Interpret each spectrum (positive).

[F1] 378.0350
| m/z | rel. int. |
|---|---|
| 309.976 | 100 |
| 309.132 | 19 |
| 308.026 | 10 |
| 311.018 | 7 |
Likely inorganic or metal-containing ion. This scan alone may not settle the call. Confidence 0.78. It comes off at 0.2 min. CE 35.

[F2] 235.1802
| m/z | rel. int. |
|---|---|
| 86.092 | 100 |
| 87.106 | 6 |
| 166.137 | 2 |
Ion formula probably C14H23N2O+. Some main peaks are unassigned, so the spectrum may be mixed. It comes off at 0.2 min. CE 35.

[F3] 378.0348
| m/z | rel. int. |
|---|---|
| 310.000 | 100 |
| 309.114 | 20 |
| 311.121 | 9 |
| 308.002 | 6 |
Likely inorganic or metal-containing ion. This scan alone may not settle the call. Confidence 0.78. It comes off at 0.1 min. CE 35.

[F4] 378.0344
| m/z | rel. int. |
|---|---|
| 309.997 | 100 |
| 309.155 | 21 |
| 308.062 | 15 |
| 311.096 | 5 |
Likely inorganic or metal-containing ion. This scan alone may not settle the call. Confidence 0.78. It comes off at 0.1 min. CE 35.

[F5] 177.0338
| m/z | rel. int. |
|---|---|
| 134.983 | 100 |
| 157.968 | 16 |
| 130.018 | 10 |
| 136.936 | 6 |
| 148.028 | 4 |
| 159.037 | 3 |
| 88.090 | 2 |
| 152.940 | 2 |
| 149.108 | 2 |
Likely inorganic or metal-containing ion. Confidence 0.80. It comes off at 0.2 min. CE 35.

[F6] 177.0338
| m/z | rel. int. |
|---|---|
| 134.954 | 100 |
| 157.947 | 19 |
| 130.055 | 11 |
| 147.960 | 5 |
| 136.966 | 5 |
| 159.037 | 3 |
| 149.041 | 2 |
Likely inorganic or metal-containing ion. Confidence 0.80. It comes off at 0.1 min. CE 35.

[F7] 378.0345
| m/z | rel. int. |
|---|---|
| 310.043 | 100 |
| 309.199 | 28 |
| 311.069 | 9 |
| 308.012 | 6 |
Likely inorganic or metal-containing ion. This scan alone may not settle the call. Confidence 0.78. It comes off at 0.1 min. CE 35.

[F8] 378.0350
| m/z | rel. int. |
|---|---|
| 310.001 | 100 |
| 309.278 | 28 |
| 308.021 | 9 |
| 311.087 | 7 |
Likely inorganic or metal-containing ion. This scan alone may not settle the call. Confidence 0.78. It comes off at 0.3 min. CE 35.

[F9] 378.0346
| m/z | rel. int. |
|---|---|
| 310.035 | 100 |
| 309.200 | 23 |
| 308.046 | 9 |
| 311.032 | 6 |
Likely inorganic or metal-containing ion. This scan alone may not settle the call. Confidence 0.78. It comes off at 0.3 min. CE 35.

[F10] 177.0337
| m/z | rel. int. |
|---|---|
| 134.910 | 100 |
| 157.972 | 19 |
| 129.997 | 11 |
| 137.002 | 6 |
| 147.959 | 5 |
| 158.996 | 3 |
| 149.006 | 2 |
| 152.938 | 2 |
Likely inorganic or metal-containing ion. This scan alone may not settle the call. Confidence 0.78. It comes off at 0.2 min. CE 35.

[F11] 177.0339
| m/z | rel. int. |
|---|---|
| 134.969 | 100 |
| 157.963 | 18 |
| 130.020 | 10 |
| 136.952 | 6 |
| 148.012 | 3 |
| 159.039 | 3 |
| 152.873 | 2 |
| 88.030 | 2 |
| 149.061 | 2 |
Likely inorganic or metal-containing ion. This scan alone may not settle the call. Confidence 0.78. It comes off at 0.3 min. CE 35.

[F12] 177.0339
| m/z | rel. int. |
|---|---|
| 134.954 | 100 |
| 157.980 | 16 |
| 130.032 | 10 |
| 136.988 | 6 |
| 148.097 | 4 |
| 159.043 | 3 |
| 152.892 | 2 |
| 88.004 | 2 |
Likely inorganic or metal-containing ion. This scan alone may not settle the call. Confidence 0.78. It comes off at 0.2 min. CE 35.

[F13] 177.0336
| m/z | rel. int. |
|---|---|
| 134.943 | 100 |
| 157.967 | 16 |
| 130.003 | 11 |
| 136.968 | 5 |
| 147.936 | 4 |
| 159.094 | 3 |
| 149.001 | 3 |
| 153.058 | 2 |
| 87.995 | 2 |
Likely inorganic or metal-containing ion. Confidence 0.80. It comes off at 0.1 min. CE 35.

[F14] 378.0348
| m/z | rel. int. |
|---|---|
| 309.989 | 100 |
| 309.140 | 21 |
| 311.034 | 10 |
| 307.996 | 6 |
Likely inorganic or metal-containing ion. This scan alone may not settle the call. Confidence 0.78. It comes off at 0.2 min. CE 35.

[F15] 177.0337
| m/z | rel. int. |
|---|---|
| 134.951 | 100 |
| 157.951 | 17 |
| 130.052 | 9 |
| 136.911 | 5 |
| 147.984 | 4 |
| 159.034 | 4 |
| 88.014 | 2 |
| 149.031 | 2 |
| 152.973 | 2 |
Likely inorganic or metal-containing ion. Confidence 0.80. It comes off at 0.3 min. CE 35.

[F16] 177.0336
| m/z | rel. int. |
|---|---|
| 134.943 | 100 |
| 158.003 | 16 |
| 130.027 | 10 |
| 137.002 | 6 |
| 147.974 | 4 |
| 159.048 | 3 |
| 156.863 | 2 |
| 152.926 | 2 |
Likely inorganic or metal-containing ion. This scan alone may not settle the call. Confidence 0.78. It comes off at 0.1 min. CE 35.

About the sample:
Listed for the study as a whole: Jatropha curcas, blank sample
Acquired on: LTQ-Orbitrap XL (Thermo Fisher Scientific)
Sample: isolate: KDRI2022_SE15_JC0002; dev stage: stage 2; organism: Jatropha curcas; tissue: fruit
Dataset: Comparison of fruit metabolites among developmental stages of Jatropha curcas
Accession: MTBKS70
